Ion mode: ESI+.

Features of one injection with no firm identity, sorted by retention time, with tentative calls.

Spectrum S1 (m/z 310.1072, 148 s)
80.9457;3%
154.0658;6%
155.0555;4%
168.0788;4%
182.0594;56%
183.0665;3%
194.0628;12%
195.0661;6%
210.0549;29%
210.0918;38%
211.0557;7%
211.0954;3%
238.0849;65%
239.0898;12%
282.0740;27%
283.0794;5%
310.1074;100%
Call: Tentative composition C18H16NO4+.
Peaks: 310.1074 precursor | 282.0740 C16H12NO4+ (C2H4 lost) | 238.0849 C15H12NO2+ (C3H4O2 lost) | 210.0918 C14H12NO+ | 210.0549 C13H8NO2+ | 195.0661 C10H11O4+ | 182.0594 C12H8NO+ | 154.0658 C11H8N+

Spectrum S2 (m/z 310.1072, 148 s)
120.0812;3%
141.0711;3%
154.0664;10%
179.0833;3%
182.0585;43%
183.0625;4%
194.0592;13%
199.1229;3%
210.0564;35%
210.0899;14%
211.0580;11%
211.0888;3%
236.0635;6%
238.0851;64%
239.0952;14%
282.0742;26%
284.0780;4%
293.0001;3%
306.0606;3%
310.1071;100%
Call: Ion C18H16NO4+, likely [M+H]+ of C18H15NO4; structure open. This scan alone may not settle the call.
Peaks: 310.1071 precursor | 282.0742 C16H12NO4+ (C2H4 lost) | 239.0952 C15H13NO2+• | 238.0851 C15H12NO2+ (C3H4O2 lost) | 210.0899 C14H12NO+ | 194.0592 C13H8NO+ | 120.0812 C8H10N+
Structure candidates for C18H15NO4 [M+H]+, most likely first: 0.12 ethyl 4-(1,3-dioxo-4H-isoquinolin-2-yl)benzoate, CCOC(=O)c1ccc(N2C(=O)Cc3ccccc3C2=O)cc1 | 0.04 CCOC(=O)c1cnc2c(ccc3cc4c(cc32)OCCO4)c1 | 0.03 ethyl N-(2-oxo-3-phenylchromen-7-yl)carbamate, CCOC(=O)Nc1ccc2cc(-c3ccccc3)c(=O)oc2c1 | 0.81 other

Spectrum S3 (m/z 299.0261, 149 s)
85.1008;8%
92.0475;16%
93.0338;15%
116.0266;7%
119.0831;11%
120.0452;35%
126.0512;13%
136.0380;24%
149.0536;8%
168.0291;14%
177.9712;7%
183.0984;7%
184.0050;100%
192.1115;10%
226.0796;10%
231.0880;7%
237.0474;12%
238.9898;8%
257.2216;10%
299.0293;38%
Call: Ion C10H11N4O3S2+, likely [M+H]+ of C10H10N4O3S2; structure open.
Peaks: 299.0293 precursor | 136.0380 C5H4N4O+• | 120.0452 C7H6NO+ | 116.0266 C3H6N3S+ | 93.0338 C6H5O+
Structure candidates for C10H10N4O3S2 [M+H]+, most likely first: 0.19 Cc1nnc(NS(=O)(=O)c2ccc(NC=O)cc2)s1 (in silico) | 0.81 other

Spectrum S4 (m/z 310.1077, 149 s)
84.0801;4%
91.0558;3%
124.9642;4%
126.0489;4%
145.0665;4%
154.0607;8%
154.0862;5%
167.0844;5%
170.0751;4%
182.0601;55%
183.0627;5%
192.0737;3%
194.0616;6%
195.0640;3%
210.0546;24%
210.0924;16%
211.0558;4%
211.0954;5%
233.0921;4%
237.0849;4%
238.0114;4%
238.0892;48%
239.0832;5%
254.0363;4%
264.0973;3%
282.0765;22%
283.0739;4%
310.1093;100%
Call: Ion C18H16NO4+, likely [M+H]+ of C18H15NO4; structure open.
Peaks: 310.1093 precursor | 282.0765 C16H12NO4+ (C2H4 lost) | 210.0924 C14H12NO+ | 210.0546 C13H8NO2+ | 195.0640 C10H11O4+ | 182.0601 C12H8NO+ | 167.0844 C13H11+

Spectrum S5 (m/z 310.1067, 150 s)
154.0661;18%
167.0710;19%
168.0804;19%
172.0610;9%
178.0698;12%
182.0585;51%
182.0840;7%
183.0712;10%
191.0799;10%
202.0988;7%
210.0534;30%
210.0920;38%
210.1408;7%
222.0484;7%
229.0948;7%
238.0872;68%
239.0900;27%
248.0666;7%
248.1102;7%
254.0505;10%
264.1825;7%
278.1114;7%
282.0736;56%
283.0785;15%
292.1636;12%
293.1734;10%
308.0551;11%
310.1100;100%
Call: Losses from the precursor: C2H4 to 282.0736. Ranked ion formulas (unconfirmed): C10H20N3O6S+ 0.08. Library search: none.

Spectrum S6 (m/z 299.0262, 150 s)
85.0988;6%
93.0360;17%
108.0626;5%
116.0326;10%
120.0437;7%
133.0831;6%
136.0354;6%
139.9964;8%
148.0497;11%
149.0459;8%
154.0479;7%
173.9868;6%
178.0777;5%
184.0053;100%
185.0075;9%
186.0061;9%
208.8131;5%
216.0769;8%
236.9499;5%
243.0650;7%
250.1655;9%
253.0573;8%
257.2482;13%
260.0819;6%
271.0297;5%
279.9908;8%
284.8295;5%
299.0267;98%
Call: Ion C10H11N4O3S2+, likely [M+H]+ of C10H10N4O3S2; structure open.
Peaks: 299.0267 precursor | 271.0297 C9H11N4O2S2+ (CO lost) | 184.0053 C7H6NO3S+ | 149.0459 C6H5N4O+ | 148.0497 C7H6N3O+ | 120.0437 C7H6NO+
Structure candidates for C10H10N4O3S2 [M+H]+, most likely first: 0.08 Cc1nnc(NS(=O)(=O)c2ccc(NC=O)cc2)s1 (in silico) | 0.03 4-[(5-methyl-1,3,4-thiadiazol-2-yl)sulfamoyl]benzamide, Cc1nnc(NS(=O)(=O)c2ccc(C(N)=O)cc2)s1 | 0.89 other

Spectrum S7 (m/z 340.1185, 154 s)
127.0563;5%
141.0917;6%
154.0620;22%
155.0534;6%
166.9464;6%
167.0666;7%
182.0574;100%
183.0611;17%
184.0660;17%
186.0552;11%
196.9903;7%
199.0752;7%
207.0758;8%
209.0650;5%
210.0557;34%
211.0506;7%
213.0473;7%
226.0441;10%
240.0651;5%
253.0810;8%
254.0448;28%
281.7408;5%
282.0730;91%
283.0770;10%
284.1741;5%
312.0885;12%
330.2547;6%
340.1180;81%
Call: Tentative composition C19H18NO5+.
Peaks: 340.1180 precursor | 312.0885 C17H14NO5+ (C2H4 lost) | 254.0448 C14H8NO4+ (C5H10O lost) | 240.0651 C14H10NO3+ | 210.0557 C13H8NO2+ | 199.0752 C13H11O2+ | 186.0552 C11H8NO2+ | 182.0574 C9H10O4+• | 154.0620 C8H10O3+•
Structure candidates for C19H17NO5 [M+H]+, most likely first: 0.14 C=CCOCCOc1cc(O)c2c(c1N)C(=O)c1ccccc1C2=O | 0.86 other

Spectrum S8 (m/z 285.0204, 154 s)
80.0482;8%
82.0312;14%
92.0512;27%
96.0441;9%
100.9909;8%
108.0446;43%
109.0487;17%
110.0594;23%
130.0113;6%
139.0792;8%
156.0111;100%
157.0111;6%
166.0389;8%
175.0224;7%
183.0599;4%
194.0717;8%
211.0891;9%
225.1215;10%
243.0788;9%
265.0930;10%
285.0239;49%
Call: Likely Sulfachloropyridazine, Nc1ccc(S(=O)(=O)Nc2ccc(Cl)nn2)cc1 or a close isomer (C10H9ClN4O2S, [M+H]+). Likely class: Benzene and substituted derivatives. This scan alone may not settle the call.
Peaks: 156.0111 C6H6NO2S+ | 110.0594 C6H8NO+ | 108.0446 C6H6NO+ | 96.0441 C5H6NO+
Structure candidates for C10H9ClN4O2S [M+H]+, most likely first: 0.30 Sulfachloropyridazine, Nc1ccc(S(=O)(=O)Nc2ccc(Cl)nn2)cc1 | 0.14 Sulfaclozine, Nc1ccc(S(=O)(=O)Nc2cncc(Cl)n2)cc1 | 0.56 other

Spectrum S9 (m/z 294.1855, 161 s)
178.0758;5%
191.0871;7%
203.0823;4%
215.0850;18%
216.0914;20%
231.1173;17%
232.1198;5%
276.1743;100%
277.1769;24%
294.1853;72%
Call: Ion C20H24NO+, likely [M+H]+ of C20H23NO; structure open. This scan alone may not settle the call.
Peaks: 294.1853 precursor | 276.1743 C20H22N+ (H2O lost) | 231.1173 C18H15+ (C2H9NO lost)
Structure candidates for C20H23NO [M+H]+, most likely first: 0.34 E-10-Hydroxyamitriptyline, CN(C)CCC=C1c2ccccc2CC(O)c2ccccc21 | 0.04 CN(C)CCCC1(O)C=c2ccccc2=Cc2ccccc21 | 0.03 CN(C)CCCC1(O)c2ccccc2C=Cc2ccccc21 | 0.59 other

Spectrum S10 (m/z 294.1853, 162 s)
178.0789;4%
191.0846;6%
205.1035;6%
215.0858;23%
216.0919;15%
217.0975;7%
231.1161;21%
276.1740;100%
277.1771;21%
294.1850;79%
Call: [M+H]+ of C20H23NO, probably E-10-Hydroxyamitriptyline, CN(C)CCC=C1c2ccccc2CC(O)c2ccccc21. Likely class: Dibenzocycloheptenes.
Peaks: 294.1850 precursor | 276.1740 C20H22N+ (H2O lost) | 231.1161 C18H15+ (C2H9NO lost) | 216.0919 C17H12+• | 191.0846 C15H11+
Structure candidates for C20H23NO [M+H]+, most likely first: 0.70 E-10-Hydroxyamitriptyline, CN(C)CCC=C1c2ccccc2CC(O)c2ccccc21 | 0.04 CN(C)CCCC1(O)c2ccccc2C=Cc2ccccc21 | 0.03 CN(C)CCCC1(O)C=c2ccccc2=Cc2ccccc21 | 0.23 other

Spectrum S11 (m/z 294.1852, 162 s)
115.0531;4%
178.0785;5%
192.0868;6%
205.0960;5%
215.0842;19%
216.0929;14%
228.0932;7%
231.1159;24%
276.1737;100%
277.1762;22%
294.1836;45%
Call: [M+H]+ of C20H23NO; best candidate, uncertain: E-10-Hydroxyamitriptyline, CN(C)CCC=C1c2ccccc2CC(O)c2ccccc21. Likely class: Dibenzocycloheptenes.
Peaks: 294.1836 precursor | 276.1737 C20H22N+ (H2O lost) | 231.1159 C18H15+ (C2H9NO lost) | 216.0929 C17H12+• | 115.0531 C9H7+
Structure candidates for C20H23NO [M+H]+, most likely first: 0.68 E-10-Hydroxyamitriptyline, CN(C)CCC=C1c2ccccc2CC(O)c2ccccc21 | 0.04 CN(C)CCCC1(O)c2ccccc2C=Cc2ccccc21 | 0.03 CN(C)CCCC1(O)C=c2ccccc2=Cc2ccccc21 | 0.25 other

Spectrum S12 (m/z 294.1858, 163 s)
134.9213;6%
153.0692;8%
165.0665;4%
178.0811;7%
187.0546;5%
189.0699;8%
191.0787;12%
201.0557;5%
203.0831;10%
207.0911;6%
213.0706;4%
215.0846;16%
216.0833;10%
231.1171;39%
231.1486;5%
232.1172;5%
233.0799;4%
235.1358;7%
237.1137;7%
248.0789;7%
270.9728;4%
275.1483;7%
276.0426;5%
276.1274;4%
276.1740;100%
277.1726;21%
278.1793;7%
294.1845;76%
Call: Ion C20H24NO+, likely [M+H]+ of C20H23NO; structure open. Likely class: Dibenzocycloheptenes.
Peaks: 294.1845 precursor | 276.1740 C20H22N+ (H2O lost) | 231.1171 C18H15+ (C2H9NO lost) | 153.0692 C12H9+
Structure candidates for C20H23NO [M+H]+, most likely first: 0.47 E-10-Hydroxyamitriptyline, CN(C)CCC=C1c2ccccc2CC(O)c2ccccc21 | 0.06 CN(C)CCCC1(O)C=c2ccccc2=Cc2ccccc21 | 0.05 CN(C)CCCC1(O)c2ccccc2C=Cc2ccccc21 | 0.42 other

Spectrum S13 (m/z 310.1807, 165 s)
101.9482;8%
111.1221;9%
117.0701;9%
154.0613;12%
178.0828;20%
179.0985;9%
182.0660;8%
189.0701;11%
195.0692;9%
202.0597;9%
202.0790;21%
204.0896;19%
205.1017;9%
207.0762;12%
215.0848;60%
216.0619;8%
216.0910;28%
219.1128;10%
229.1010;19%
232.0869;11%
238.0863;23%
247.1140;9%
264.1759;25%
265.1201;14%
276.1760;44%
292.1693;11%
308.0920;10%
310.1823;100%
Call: Ion formula C20H24NO2+; adduct and structure open.

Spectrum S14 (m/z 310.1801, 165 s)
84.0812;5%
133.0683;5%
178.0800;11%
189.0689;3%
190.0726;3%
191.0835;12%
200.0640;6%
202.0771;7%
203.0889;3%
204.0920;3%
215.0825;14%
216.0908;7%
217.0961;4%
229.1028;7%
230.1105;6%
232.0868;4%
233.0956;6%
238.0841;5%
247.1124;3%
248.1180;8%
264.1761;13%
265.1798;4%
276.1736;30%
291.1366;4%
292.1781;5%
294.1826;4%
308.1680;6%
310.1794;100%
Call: Ion formula C20H24NO2+; adduct and structure open. This scan alone may not settle the call.

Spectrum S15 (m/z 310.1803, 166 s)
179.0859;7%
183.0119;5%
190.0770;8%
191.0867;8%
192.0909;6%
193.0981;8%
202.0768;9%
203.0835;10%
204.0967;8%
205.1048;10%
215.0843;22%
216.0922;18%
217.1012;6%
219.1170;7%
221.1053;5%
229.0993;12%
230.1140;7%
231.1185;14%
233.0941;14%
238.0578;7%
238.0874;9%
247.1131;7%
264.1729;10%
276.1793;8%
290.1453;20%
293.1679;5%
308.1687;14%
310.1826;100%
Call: Losses from the precursor: C3H9NO2 to 219.1170. No formula scored well. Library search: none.

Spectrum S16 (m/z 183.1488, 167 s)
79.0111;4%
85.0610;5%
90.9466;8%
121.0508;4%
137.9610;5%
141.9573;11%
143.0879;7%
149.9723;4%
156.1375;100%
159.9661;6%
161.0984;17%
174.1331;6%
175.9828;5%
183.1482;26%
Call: Ion C10H19N2O+, likely [M+H]+ of C10H18N2O; structure open.
Peaks: 183.1482 precursor | 156.1375 C9H18NO+ (HCN lost)

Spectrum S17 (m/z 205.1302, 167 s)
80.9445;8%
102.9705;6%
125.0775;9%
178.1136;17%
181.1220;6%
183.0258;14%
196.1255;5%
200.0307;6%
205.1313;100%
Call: Ion formula C10H18N2NaO+; adduct and structure open. Another ion of the same compound would help confirm this.

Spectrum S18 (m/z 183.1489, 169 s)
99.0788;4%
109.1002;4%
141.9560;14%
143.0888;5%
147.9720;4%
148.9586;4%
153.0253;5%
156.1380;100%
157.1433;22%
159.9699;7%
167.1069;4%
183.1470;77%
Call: Losses from the precursor: HCN to 156.1380. Ranked ion formulas (unconfirmed): C10H19N2O+ 0.18. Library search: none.

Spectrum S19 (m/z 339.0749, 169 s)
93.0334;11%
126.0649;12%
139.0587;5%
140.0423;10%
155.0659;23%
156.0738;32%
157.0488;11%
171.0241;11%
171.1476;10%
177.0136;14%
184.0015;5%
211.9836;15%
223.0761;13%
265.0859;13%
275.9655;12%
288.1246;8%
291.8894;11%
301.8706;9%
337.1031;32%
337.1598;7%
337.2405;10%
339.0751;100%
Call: Tentative composition C13H15N4O5S+. This scan alone may not settle the call.
